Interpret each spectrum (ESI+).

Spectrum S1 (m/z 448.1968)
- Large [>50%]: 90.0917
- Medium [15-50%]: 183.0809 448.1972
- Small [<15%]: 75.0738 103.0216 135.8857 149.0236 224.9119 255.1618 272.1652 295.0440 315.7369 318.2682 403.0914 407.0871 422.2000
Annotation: Tentative composition C23H30NO8+. Estimated probability 0.52. Collision energy 20.
Peak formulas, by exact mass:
- 90.0917 = C4H12NO+
- 149.0236 = C8H5O3+
- 183.0809 = C13H11O+
- 272.1652 = C17H22NO2+
- 448.1972 = C23H30NO8+ (precursor)

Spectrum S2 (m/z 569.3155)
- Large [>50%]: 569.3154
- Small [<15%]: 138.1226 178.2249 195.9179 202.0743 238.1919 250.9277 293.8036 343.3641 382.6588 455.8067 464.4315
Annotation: Tentative composition C24H50NaO13+. This ion alone may not settle the call. Collision energy 20.

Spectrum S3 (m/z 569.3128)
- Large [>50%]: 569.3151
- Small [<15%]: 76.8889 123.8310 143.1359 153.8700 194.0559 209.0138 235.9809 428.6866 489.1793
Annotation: Tentative composition C24H50NaO13+. This ion alone may not settle the call. Collision energy 20.

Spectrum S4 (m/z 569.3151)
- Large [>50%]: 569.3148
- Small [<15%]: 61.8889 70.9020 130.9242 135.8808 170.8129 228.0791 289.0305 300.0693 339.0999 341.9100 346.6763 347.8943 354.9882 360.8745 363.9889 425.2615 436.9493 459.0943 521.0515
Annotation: Tentative composition C24H50NaO13+. This ion alone may not settle the call. Collision energy 20.

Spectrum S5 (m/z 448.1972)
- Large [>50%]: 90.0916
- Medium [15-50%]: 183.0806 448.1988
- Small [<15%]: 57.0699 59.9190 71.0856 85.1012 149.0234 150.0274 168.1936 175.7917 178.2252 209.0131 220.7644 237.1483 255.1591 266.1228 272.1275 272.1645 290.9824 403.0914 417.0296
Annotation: Tentative composition C23H30NO8+. Estimated probability 0.52. Collision energy 20.
Peak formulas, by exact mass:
- 85.1012 = C6H13+
- 90.0916 = C4H12NO+
- 149.0234 = C8H5O3+
- 183.0806 = C13H11O+
- 237.1483 = C14H21O3+
- 272.1645 = C17H22NO2+
- 448.1988 = C23H30NO8+ (precursor)

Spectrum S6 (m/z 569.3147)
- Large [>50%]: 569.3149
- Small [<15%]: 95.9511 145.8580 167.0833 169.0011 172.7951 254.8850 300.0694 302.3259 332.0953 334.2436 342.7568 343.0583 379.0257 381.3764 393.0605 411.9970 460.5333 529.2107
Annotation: Tentative composition C24H50NaO13+. This ion alone may not settle the call. Collision energy 20.

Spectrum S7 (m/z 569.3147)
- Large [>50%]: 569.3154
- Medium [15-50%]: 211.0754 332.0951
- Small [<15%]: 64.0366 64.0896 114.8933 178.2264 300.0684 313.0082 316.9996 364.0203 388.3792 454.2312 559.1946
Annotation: [M+Na]+ of C24H50O13, probably dodecaethylene glycol, OCCOCCOCCOCCOCCOCCOCCOCCOCCOCCOCCOCCO. This ion alone may not settle the call. Estimated probability 0.78. Collision energy 20.
Peak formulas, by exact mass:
- 211.0754 = C14H11O2+
- 569.3154 = C24H50NaO13+ (precursor)

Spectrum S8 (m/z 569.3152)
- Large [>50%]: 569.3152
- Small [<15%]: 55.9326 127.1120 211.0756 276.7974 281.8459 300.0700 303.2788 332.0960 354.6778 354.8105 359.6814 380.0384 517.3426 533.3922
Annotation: [M+Na]+ of C24H50O13, probably dodecaethylene glycol, OCCOCCOCCOCCOCCOCCOCCOCCOCCOCCOCCOCCO. This ion alone may not settle the call. Estimated probability 0.78. Collision energy 20.
Peak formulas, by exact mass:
- 127.1120 = C8H15O+
- 211.0756 = C14H11O2+
- 569.3152 = C24H50NaO13+ (precursor)

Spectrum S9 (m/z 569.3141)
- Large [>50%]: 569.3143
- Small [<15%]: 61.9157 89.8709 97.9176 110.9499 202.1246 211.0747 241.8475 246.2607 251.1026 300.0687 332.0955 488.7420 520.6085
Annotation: Tentative composition C24H50NaO13+. This ion alone may not settle the call. Collision energy 20.

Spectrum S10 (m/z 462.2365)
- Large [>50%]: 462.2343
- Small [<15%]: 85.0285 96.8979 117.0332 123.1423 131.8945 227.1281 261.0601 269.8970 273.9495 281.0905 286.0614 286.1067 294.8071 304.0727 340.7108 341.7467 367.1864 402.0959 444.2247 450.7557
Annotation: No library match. Formula: undetermined. Fragments with one fitting formula: 117.0332 C8H5O+, 85.0285 C4H5O2+. Collision energy 20.

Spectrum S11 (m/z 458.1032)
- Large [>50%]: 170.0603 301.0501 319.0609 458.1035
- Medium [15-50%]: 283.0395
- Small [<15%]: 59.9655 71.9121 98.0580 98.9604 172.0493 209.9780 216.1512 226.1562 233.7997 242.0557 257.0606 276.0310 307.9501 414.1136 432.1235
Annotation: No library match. Candidate ion formulas, none certain: C16H25N3NaO7S2+, score 0.41. Collision energy 20.

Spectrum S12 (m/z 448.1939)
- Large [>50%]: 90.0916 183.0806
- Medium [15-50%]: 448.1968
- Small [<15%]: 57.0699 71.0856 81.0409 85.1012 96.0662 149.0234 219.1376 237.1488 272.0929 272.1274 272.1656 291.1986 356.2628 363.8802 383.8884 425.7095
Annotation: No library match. Formula: undetermined. Fragments with one fitting formula: 90.0916 C4H12NO+, 85.1012 C6H13+. Collision energy 20.

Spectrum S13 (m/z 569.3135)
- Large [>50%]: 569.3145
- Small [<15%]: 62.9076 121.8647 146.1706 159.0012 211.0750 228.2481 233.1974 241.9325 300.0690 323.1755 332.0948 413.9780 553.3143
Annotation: Tentative composition C24H50NaO13+. This ion alone may not settle the call. Collision energy 20.

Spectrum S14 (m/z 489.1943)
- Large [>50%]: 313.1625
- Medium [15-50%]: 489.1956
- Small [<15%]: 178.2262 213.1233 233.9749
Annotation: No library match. Formula: undetermined. Mass differences fit C6H8O6 to 313.1625. Collision energy 20.

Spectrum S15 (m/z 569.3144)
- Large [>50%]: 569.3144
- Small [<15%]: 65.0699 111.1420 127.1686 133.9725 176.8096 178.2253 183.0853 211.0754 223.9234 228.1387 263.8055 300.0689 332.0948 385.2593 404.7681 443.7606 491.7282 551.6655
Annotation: Tentative composition C24H50NaO13+. This ion alone may not settle the call. Collision energy 20.

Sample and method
Study organism: Homo sapiens
Title: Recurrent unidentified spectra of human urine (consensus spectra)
